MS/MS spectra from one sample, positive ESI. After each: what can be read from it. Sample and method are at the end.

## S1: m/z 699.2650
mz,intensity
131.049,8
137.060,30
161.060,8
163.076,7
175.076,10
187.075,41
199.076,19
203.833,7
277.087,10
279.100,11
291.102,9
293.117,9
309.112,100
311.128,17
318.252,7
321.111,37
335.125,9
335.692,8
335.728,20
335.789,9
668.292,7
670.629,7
Likely formula C36H42O14 ([M+H]+, ion C36H43O14+). tR 6.4 min.

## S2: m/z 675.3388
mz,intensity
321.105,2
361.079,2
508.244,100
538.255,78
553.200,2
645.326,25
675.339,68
No annotation. tR 6.1 min.

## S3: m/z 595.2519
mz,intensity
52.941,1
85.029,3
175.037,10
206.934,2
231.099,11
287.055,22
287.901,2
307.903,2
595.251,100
Small ions: 85.029 C4H5O2+. Formula candidates: C31H40NaO10+, score 0.09. tR 6.2 min.

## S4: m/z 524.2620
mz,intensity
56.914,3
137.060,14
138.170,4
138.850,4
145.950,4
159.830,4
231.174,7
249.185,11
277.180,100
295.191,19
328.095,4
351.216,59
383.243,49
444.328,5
Mass differences fit C2H8NO4P to 383.243. Small ions: 137.060 C8H9O2+. tR 6.2 min.

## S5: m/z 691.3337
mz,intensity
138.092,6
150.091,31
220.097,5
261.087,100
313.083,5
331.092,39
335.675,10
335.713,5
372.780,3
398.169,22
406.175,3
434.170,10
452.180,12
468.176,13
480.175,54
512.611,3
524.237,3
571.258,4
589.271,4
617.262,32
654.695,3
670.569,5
Small ions: 150.091 C9H12NO+, 138.092 C8H12NO+. tR 6.2 min.

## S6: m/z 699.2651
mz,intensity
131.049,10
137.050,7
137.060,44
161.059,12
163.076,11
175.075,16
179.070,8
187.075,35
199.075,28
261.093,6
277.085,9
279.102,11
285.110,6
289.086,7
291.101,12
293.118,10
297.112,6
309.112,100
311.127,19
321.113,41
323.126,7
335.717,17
Likely formula C36H42O14 ([M+H]+, ion C36H43O14+). (p = 0.77). tR 6.4 min.
Annotated peaks: m/z 321.113 C20H17O4+; m/z 309.112 C19H17O4+; m/z 297.112 C18H17O4+; m/z 293.118 C19H17O3+; m/z 291.101 C19H15O3+; m/z 289.086 C19H13O3+; m/z 279.102 C18H15O3+; m/z 277.085 C18H13O3+; m/z 199.075 C13H11O2+; m/z 187.075 C12H11O2+; m/z 179.070 C10H11O3+; m/z 175.075 C11H11O2+; m/z 163.076 C10H11O2+; m/z 161.059 C10H9O2+; m/z 137.060 C8H9O2+; m/z 131.049 C9H7O+

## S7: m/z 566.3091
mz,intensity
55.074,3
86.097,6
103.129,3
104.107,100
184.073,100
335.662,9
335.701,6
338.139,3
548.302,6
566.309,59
Tentative composition C26H49NO10P+. (p = 0.63). tR 6.3 min.
Annotated peaks: m/z 566.309 C26H49NO10P+ (precursor); m/z 184.073 C5H15NO4P+; m/z 104.107 C5H14NO+; m/z 86.097 C5H12N+

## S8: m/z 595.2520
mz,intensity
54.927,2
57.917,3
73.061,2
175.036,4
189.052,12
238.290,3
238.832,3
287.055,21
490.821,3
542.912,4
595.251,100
Formula candidates: C31H40NaO10+, score 0.10. tR 6.3 min.

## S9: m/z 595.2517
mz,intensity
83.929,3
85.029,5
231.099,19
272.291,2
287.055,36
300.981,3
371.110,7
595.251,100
Small ions: 85.029 C4H5O2+. Formula candidates: C31H40NaO10+, score 0.13. tR 6.3 min.

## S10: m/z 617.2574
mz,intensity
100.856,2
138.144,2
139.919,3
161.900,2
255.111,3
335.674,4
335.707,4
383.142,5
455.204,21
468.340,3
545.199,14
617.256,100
Likely formula C30H42O12 ([M+Na]+, ion C30H42NaO12+). A better scan would help confirm this. (p = 0.86). tR 6.2 min.
Annotated peaks: m/z 617.256 C30H42NaO12+ (precursor); m/z 545.199 C26H34NaO11+ loss of C4H8O; m/z 455.204 C24H32NaO7+ loss of C6H10O5

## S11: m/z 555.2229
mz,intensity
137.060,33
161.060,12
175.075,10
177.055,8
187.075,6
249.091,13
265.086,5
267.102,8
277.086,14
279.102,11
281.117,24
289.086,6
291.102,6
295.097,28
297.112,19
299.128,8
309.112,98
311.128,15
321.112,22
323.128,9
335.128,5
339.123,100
Formula candidates: C30H35O10+, score 0.51. Top candidate: [M+H]+ of C30H34O10. If C30H35O10+: main product ions: 339.123 C20H19O5+, 335.128 C21H19O4+, 323.128 C20H19O4+, 321.112 C20H17O4+, 311.128 C19H19O4+, 309.112 C19H17O4+, 299.128 C18H19O4+, 297.112 C18H17O4+, 295.097 C18H15O4+, 291.102 C19H15O3+, 289.086 C19H13O3+, 281.117 C18H17O3+, 279.102 C18H15O3+, 277.086 C18H13O3+, 267.102 C17H15O3+, 265.086 C17H13O3+, 249.091 C17H13O2+, 187.075 C12H11O2+, 177.055 C10H9O3+, 175.075 C11H11O2+, 161.060 C10H9O2+, 137.060 C8H9O2+. tR 6.1 min.

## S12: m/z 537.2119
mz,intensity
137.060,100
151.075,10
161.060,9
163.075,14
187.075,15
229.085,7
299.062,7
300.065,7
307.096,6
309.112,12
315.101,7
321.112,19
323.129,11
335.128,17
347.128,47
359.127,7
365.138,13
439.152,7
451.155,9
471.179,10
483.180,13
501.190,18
Tentative composition C30H33O9+. (p = 0.54). tR 5.9 min.
Annotated peaks: m/z 501.190 C30H29O7+ loss of 2 H2O; m/z 483.180 C30H27O6+ loss of 3 H2O; m/z 451.155 C29H23O5+ loss of CH10O4; m/z 365.138 C22H21O5+ loss of C8H12O4; m/z 359.127 C23H19O4+ loss of C7H14O5; m/z 347.128 C22H19O4+ loss of C8H14O5; m/z 335.128 C21H19O4+; m/z 323.129 C20H19O4+; m/z 321.112 C20H17O4+; m/z 309.112 C19H17O4+; m/z 307.096 C19H15O4+; m/z 229.085 C14H13O3+; m/z 187.075 C12H11O2+; m/z 163.075 C10H11O2+; m/z 161.060 C10H9O2+; m/z 151.075 C9H11O2+; m/z 137.060 C8H9O2+

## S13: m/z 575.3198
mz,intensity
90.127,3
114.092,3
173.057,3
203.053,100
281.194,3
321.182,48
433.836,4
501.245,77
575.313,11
Tentative composition C32H47O9+. A better scan would help confirm this. tR 6.3 min.

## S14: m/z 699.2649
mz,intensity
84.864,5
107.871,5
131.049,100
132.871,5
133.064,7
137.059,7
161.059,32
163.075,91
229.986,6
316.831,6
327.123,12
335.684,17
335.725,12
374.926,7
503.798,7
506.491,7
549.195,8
Likely formula C36H42O14 ([M+H]+, ion C36H43O14+). A better scan would help confirm this. (p = 0.71). tR 6.3 min.
Annotated peaks: m/z 327.123 C19H19O5+; m/z 163.075 C10H11O2+; m/z 161.059 C10H9O2+; m/z 137.059 C8H9O2+; m/z 133.064 C9H9O+; m/z 131.049 C9H7O+

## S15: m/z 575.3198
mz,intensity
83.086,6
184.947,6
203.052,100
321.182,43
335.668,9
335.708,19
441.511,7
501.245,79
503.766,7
Tentative composition C32H47O9+. A better scan would help confirm this. tR 6.3 min.

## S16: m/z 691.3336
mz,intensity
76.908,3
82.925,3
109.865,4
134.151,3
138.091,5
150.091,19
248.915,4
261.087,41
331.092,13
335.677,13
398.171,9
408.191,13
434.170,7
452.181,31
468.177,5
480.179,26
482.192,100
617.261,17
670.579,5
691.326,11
Small ions: 150.091 C9H12NO+, 138.091 C8H12NO+. tR 6.2 min.

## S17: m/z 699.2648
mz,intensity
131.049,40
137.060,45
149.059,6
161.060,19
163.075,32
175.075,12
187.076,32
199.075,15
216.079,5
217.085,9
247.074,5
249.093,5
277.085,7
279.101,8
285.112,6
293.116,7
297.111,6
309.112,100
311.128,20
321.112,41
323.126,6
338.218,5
Likely formula C36H42O14 ([M+H]+, ion C36H43O14+). (p = 0.77). tR 6.4 min.
Annotated peaks: m/z 321.112 C20H17O4+; m/z 311.128 C19H19O4+; m/z 309.112 C19H17O4+; m/z 285.112 C17H17O4+; m/z 279.101 C18H15O3+; m/z 277.085 C18H13O3+; m/z 217.085 C13H13O3+; m/z 199.075 C13H11O2+; m/z 187.076 C12H11O2+; m/z 175.075 C11H11O2+; m/z 163.075 C10H11O2+; m/z 161.060 C10H9O2+; m/z 137.060 C8H9O2+; m/z 131.049 C9H7O+

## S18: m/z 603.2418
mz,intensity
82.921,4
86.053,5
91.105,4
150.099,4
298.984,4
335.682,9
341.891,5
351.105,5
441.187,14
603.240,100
Tentative composition C29H40NaO12+. A better scan would help confirm this. tR 6.0 min.

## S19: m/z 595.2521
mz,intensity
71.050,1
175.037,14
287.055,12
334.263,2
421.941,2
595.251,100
Formula candidates: C31H40NaO10+, score 0.12. tR 6.4 min.

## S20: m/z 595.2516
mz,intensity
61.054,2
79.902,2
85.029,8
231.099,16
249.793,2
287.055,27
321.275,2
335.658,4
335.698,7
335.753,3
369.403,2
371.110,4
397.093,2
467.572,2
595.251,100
Small ions: 85.029 C4H5O2+. Formula candidates: C31H40NaO10+, score 0.09. tR 6.3 min.

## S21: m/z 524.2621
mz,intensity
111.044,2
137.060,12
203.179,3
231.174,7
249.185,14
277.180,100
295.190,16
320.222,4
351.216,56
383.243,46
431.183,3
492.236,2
Mass differences fit C2H8NO4P to 383.243. Formula candidates: C23H43NO10P+, score 0.55; C28H39NNaO7+, score 0.15. If C23H43NO10P+: peaks explained: 383.243 C21H35O6+, 351.216 C20H31O5+, 295.190 C17H27O4+, 277.180 C17H25O3+, 249.185 C16H25O2+, 231.174 C16H23O+, 137.060 C8H9O2+. tR 6.1 min.

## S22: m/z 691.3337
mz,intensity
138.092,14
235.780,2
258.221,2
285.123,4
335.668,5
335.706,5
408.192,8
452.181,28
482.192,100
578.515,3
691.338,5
Small ions: 138.092 C8H12NO+. Formula candidates: C37H47N4O9+, score 0.08. tR 6.3 min.

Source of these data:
Source: Ginkgo biloba
Mass spectrometer: Orbitrap Fusion
Setting: botanical garden, adult live plants
Material: leaf
Project: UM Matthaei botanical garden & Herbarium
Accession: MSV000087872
